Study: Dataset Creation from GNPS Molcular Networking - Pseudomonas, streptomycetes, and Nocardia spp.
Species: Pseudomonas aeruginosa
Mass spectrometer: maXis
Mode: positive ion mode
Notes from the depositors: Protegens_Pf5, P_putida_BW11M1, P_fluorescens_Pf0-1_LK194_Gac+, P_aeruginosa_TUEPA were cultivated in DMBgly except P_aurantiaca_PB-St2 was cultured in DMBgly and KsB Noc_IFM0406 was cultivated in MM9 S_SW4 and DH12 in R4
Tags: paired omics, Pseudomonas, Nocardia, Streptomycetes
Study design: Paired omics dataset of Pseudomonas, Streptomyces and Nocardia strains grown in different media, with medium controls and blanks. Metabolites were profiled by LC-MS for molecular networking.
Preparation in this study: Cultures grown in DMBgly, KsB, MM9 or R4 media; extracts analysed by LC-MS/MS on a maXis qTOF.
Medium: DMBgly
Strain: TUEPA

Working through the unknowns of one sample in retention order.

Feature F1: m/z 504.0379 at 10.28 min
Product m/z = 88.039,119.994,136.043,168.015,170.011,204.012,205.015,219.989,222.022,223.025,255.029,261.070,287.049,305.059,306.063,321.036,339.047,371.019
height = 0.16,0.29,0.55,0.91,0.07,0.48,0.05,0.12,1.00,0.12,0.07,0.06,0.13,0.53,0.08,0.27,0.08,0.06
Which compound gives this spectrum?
Low-mass fragments fit 88.039 C3H6NO2+.

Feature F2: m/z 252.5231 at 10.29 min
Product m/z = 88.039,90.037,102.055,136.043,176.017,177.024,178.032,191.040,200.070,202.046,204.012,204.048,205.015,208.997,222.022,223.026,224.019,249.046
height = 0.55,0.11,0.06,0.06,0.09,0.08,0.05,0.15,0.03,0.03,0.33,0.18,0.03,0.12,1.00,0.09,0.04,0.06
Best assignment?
No confident match or formula.

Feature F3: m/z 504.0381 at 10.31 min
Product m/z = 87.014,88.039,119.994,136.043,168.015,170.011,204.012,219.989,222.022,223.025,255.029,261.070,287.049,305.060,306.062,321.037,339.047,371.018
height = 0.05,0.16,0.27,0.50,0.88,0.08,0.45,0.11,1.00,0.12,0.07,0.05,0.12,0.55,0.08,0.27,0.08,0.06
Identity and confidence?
Low-mass fragments fit 88.039 C3H6NO2+.

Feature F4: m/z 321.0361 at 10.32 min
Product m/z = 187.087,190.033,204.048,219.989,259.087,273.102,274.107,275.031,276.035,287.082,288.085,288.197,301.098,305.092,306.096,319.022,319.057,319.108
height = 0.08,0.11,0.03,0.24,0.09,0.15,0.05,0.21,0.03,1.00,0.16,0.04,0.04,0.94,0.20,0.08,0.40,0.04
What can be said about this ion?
Best ion formula, uncertain: C14H13N2O3S2+. This ion alone may not settle the call. Much of the strong signal is not assigned to this ion.

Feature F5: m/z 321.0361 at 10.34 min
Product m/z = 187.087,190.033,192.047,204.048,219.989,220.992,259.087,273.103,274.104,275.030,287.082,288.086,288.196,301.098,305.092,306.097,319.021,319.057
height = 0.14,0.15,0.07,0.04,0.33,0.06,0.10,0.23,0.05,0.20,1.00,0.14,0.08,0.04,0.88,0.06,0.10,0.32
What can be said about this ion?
Best ion formula, uncertain: C14H13N2O3S2+. This ion alone may not settle the call. Much of the strong signal is not assigned to this ion.

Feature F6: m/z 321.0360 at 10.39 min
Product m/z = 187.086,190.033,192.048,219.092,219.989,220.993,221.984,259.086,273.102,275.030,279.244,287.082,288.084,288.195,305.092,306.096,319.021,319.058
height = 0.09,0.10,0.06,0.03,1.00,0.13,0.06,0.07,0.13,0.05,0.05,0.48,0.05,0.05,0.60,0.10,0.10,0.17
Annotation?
Ion formula C14H13N2O3S2+; adduct and structure open. This ion alone may not settle the call. Much of the strong signal is not assigned to this ion.

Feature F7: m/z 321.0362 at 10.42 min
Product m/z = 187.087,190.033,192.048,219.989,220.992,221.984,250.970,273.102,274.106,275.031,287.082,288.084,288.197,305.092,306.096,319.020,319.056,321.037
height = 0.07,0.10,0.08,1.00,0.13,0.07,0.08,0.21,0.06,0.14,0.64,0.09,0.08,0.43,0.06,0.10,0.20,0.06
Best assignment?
Ion formula C14H13N2O3S2+; adduct and structure open. This ion alone may not settle the call. Much of the strong signal is not assigned to this ion.

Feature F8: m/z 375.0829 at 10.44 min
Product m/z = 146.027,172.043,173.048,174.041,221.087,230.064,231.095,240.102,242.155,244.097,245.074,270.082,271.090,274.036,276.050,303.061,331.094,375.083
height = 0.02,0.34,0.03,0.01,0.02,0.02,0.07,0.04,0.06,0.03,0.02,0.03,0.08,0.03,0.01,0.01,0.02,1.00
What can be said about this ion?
Ranked ion formulas (unconfirmed): C18H19N2O3S2+ 0.54. The first would be C18H18N2O3S2 as [M+H]+. If C18H19N2O3S2+: assigned ions: 331.094 C17H19N2OS2+, 274.036 C14H12NOS2+, 271.090 C15H15N2OS+, 245.074 C13H13N2OS+, 244.097 C14H14NO3+, 240.102 C15H14NO2+, 231.095 C13H15N2S+, 230.064 C13H12NOS+, 172.043 C7H10NO2S+, 146.027 C5H8NO2S+.

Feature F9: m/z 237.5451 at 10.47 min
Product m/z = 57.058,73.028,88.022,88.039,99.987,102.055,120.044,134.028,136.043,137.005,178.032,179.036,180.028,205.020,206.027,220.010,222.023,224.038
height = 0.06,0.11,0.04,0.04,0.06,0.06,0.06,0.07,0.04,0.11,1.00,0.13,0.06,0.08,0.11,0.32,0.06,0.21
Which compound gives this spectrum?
No annotation.

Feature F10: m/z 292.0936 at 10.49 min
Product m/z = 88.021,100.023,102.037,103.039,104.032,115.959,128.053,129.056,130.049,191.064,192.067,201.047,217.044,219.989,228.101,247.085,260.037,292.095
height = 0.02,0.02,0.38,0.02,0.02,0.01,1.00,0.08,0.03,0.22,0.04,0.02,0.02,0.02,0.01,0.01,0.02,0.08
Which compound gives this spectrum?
Ranked ion formulas (unconfirmed): C14H18N3S2+ 0.27.

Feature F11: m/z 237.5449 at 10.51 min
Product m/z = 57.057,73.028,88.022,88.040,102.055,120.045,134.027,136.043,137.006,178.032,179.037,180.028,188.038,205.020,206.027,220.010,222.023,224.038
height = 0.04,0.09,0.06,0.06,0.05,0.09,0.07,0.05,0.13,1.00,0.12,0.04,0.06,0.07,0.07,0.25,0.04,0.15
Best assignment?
No confident match or formula.

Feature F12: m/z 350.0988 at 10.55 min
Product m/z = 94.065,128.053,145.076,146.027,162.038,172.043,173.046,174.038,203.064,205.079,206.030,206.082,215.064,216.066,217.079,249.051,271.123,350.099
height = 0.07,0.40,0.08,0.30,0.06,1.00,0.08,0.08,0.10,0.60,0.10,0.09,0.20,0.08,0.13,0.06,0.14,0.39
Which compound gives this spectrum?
Best ion formula, uncertain: C16H20N3O2S2+.
Assigned peaks: 94.065 = C6H8N+; 128.053 = C6H10NS+; 145.076 = C9H9N2+; 146.027 = C5H8NO2S+; 162.038 = C9H8NS+; 172.043 = C7H10NO2S+; 203.064 = C11H11N2S+; 205.079 = C11H13N2S+; 206.030 = C7H12NO2S2+; 215.064 = C12H11N2S+; 217.079 = C12H13N2S+; 249.051 = C12H13N2S2+; 350.099 = C16H20N3O2S2+ precursor

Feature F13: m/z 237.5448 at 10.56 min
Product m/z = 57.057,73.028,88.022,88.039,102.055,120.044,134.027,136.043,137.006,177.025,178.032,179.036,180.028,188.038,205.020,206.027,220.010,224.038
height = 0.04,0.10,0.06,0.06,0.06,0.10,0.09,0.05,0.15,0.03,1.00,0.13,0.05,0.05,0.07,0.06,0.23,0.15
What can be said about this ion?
Unknown.

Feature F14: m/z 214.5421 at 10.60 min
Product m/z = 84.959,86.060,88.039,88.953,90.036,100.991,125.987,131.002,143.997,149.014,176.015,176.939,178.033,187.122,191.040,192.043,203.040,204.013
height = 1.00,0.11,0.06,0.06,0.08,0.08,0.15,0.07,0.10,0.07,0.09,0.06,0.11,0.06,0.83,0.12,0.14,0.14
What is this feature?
No confident match or formula.

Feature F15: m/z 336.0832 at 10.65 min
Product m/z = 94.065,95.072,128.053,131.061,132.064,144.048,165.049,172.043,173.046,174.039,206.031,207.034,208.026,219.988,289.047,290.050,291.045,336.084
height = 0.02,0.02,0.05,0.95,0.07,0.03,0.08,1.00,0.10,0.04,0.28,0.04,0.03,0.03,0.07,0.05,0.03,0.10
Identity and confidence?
Best ion formula, uncertain: C15H18N3O2S2+.
Assigned peaks: 128.053 = C6H10NS+; 131.061 = C8H7N2+; 165.049 = C8H9N2S+; 172.043 = C7H10NO2S+; 206.031 = C7H12NO2S2+; 289.047 = C14H13N2OS2+ (CH5NO lost); 336.084 = C15H18N3O2S2+ precursor
